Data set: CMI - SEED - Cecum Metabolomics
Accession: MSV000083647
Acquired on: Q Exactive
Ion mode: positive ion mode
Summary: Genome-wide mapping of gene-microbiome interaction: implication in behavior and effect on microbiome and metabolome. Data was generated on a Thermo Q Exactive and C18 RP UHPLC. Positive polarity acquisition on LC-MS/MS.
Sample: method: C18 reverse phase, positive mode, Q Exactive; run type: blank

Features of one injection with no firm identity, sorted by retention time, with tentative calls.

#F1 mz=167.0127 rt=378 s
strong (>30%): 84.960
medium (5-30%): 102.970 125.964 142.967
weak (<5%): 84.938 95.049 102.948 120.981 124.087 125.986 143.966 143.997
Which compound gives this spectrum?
Reads as inorganic or metal-containing ion. Estimated probability 0.80.

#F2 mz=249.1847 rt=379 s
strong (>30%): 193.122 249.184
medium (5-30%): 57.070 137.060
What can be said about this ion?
Likely 3',5'-Bis(tert-butyl)-4'-hydroxyacetophenone, CC(=O)c1cc(C(C)(C)C)c(O)c(C(C)(C)C)c1 (C16H24O2, [M+H]+). Estimated probability 0.76.
Structure candidates for C16H24O2 [M+H]+, most likely first: 0.76 3',5'-Bis(tert-butyl)-4'-hydroxyacetophenone, CC(=O)c1cc(C(C)(C)C)c(O)c(C(C)(C)C)c1; 0.03 1-(3,5-ditert-butyl-2-hydroxyphenyl)ethanone, CC(=O)c1cc(C(C)(C)C)cc(C(C)(C)C)c1O; 0.03 7-tert-butyl-2,2,8-trimethyl-3,4-dihydrochromen-6-ol, Cc1c2c(cc(O)c1C(C)(C)C)CCC(C)(C)O2; 0.18 other
Peak formulas, by exact mass: 57.070 = C4H9+ from *C(C)(C)C; 137.060 = C8H9O2+; 193.122 = C12H17O2+ from *c1cc(C(C)=O)cc(C(C)(C)C)c1O; 249.184 = C16H25O2+ precursor

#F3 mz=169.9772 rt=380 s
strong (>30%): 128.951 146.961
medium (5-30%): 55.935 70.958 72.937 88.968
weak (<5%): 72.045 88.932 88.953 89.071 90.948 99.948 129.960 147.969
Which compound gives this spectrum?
Reads as inorganic or metal-containing ion. Estimated probability 0.80.

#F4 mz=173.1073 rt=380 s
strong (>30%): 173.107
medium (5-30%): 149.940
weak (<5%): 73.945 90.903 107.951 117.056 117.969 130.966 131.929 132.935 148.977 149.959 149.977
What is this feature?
Reads as inorganic or metal-containing ion. Estimated probability 0.80.

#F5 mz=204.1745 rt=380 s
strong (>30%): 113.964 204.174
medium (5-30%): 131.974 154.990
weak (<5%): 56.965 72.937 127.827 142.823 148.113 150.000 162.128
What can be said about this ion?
Tentative composition C14H22N+. Another ion of the same compound would help confirm this.

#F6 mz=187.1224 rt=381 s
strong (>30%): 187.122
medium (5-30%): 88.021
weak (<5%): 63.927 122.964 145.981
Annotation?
Tentative composition C12H15N2+. This scan alone may not settle the call.

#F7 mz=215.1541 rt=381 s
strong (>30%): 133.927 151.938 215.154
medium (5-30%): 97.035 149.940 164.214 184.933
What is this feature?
Reads as inorganic or metal-containing ion. Estimated probability 0.80.

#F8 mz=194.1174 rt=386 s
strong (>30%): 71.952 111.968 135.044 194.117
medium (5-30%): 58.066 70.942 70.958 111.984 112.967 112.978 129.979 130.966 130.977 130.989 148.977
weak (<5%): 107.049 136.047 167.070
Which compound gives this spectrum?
Likely formula C11H16NO2 ([M]+, ion C11H16NO2+).

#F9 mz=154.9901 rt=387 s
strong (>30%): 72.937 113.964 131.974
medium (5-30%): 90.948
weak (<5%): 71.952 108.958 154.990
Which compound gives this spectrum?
Reads as inorganic or metal-containing ion. Estimated probability 0.80.

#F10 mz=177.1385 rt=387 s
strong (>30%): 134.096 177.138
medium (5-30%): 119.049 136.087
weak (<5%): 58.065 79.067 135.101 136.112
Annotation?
Likely formula C11H16N2 ([M+H]+, ion C11H17N2+). Estimated probability 0.89.
Structure candidates for C11H16N2 [M+H]+, most likely first: 0.20 1-(3-Methylphenyl)piperazine, Cc1cccc(N2CCNCC2)c1; 0.05 1-(4-methylphenyl)piperazine, Cc1ccc(N2CCNCC2)cc1; 0.03 Ortho-Methylphenylpiperazine, Cc1ccccc1N1CCNCC1; 0.03 1-methyl-3-phenylpiperazine, CN1CCNC(c2ccccc2)C1; 0.69 other
Peak formulas, by exact mass: 58.065 = C3H8N+; 134.096 = C9H12N+; 136.112 = C9H14N+; 177.138 = C11H17N2+ precursor

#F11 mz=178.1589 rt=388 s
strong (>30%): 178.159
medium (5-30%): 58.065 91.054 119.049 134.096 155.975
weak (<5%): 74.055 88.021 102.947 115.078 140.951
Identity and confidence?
Tentative composition C12H20N+.

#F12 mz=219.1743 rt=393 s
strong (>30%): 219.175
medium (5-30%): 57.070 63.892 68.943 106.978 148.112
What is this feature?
Composition C15H23O+; not identified further.

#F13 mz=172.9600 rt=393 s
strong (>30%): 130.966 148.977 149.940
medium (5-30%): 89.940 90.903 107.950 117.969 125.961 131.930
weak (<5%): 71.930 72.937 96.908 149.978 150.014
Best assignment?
Reads as inorganic or metal-containing ion. Estimated probability 0.80.

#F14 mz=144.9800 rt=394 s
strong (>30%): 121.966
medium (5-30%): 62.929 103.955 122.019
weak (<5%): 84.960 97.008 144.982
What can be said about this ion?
Reads as inorganic or metal-containing ion. Estimated probability 0.80.

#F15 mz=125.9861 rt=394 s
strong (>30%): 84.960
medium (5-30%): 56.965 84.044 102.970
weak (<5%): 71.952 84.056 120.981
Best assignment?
Likely calcium adduct ion: CaC3H4NO2+. Estimated probability 0.65.

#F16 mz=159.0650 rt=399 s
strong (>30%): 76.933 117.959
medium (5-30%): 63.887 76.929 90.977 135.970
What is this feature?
Reads as inorganic or metal-containing ion. Estimated probability 0.80.

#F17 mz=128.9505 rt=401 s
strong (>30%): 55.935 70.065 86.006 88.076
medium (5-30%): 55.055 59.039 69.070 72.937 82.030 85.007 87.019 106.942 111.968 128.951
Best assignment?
Likely iron adduct ion: FeC2H3NO2+. This scan alone may not settle the call. Estimated probability 0.95.

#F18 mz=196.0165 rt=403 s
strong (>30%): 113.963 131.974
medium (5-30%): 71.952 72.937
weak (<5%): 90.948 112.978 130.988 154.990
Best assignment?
Reads as inorganic or metal-containing ion. Estimated probability 0.80.

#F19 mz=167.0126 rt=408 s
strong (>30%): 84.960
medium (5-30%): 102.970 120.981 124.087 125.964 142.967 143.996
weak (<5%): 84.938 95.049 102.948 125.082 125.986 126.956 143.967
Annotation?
Reads as inorganic or metal-containing ion. Estimated probability 0.80.

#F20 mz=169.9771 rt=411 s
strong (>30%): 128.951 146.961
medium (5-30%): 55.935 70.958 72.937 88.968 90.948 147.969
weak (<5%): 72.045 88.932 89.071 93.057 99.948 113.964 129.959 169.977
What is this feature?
Reads as inorganic or metal-containing ion. Estimated probability 0.80.

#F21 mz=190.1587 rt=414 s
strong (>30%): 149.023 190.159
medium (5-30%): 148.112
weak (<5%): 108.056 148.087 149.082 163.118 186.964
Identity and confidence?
Composition C13H20N+; not identified further.

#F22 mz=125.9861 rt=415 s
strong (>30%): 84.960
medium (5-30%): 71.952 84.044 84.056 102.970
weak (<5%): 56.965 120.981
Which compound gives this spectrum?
Likely calcium adduct ion: CaC3H4NO2+. Estimated probability 0.65.

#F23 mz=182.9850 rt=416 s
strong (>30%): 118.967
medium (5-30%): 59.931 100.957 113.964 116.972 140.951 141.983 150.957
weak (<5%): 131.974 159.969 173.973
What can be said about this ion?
Reads as inorganic or metal-containing ion. Estimated probability 0.80.

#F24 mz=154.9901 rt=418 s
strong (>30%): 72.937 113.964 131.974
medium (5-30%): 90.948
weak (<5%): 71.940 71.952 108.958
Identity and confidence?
Reads as inorganic or metal-containing ion. Estimated probability 0.80.

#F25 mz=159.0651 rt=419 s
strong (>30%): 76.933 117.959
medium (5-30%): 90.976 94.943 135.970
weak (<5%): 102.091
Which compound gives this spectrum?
Reads as inorganic or metal-containing ion. Estimated probability 0.80.
